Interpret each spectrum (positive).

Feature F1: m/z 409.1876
strong (>30%): 188.0705 [C11H10NO2+] 205.0987
medium (5-30%): 146.0580 189.0744 144.0820 344.1305 176.7863 288.8751 132.0844 159.0898 145.1347 51.0185 190.0754 79.9927 125.0529 196.9046 144.1163 249.0590 215.0499 142.0714 97.9193 130.0590
Annotation: Composition C22H25N4O4+; not identified further. This scan alone may not settle the call. Eluted at 93 s.

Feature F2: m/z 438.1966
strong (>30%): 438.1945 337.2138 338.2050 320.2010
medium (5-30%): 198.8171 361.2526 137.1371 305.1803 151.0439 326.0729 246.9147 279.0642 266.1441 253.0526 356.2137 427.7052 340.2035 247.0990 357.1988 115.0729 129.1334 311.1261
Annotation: Tentative composition C24H30NaO6+. The selected precursor is its M+1 isotope peak. Eluted at 324 s.

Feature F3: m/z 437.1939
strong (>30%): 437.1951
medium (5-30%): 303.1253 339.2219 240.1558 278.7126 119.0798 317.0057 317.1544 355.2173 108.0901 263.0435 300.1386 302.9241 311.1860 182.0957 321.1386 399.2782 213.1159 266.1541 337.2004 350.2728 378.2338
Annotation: Tentative composition C24H30NaO6+. This scan alone may not settle the call. Eluted at 327 s.

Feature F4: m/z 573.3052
strong (>30%): 313.2741 [C19H37O3+]
medium (5-30%): 155.0093 [C3H8O5P+] 239.2379 [C16H31O+] 437.1933 315.2952 314.2723 313.3329 282.2771 317.0660 339.9070 298.0589 [C13H15O6P+•] 276.9633 365.1511 151.1589 297.2393 417.1613 436.2659 243.0230 509.6883 312.3338 164.9170 173.0299 [C3H9O8+]
Annotation: A weak lead: LPI 16:0, C25H49O12P, [M+H]+. This scan alone may not settle the call. Eluted at 353 s.

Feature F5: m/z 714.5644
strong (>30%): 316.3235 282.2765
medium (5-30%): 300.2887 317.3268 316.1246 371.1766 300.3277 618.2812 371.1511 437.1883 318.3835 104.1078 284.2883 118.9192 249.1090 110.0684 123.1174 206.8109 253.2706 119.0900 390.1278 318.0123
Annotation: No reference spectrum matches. No formula scored well. By mass alone: 123.1174 C9H15+, 104.1078 C5H14NO+. Eluted at 358 s.

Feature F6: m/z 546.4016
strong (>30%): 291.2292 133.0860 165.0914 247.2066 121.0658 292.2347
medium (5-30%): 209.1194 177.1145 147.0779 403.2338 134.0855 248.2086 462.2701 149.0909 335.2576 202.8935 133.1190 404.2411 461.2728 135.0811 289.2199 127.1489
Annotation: Composition C29H56NO8+; not identified further. This scan alone may not settle the call. Eluted at 405 s.

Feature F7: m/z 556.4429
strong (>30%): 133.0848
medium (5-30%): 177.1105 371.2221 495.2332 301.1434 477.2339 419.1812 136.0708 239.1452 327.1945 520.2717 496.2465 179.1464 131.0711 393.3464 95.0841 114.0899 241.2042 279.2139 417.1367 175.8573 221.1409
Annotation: Likely formula C28H58O9 ([M+NH4]+, ion C28H62NO9+). Eluted at 405 s.

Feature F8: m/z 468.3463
strong (>30%): 294.3159 [C20H40N+]
medium (5-30%): 312.3278 [C20H42NO+] 295.3200 120.0821 466.3210 392.2971 155.0076 259.0968 169.2000 98.9830 [H4O4P+] 102.0657 133.0872 151.0882 305.0387 121.1037 264.2705
weak (<5%): 242.0637 318.6541 377.0177 95.0901 191.1076 [C12H15O2+] 287.1660
Annotation: Tentative composition C23H51NO6P+. This scan alone may not settle the call. Eluted at 419 s.

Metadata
Species named by the depositors: Pseudomonas aeruginosa group
Instrument: maXis
Setting: pH 5.5
Health: cystic fibrosis
Material: sputum culture in artificial CF medium
Dataset: WinCF pH Experiments
Keywords: cystic fibrosis
Repository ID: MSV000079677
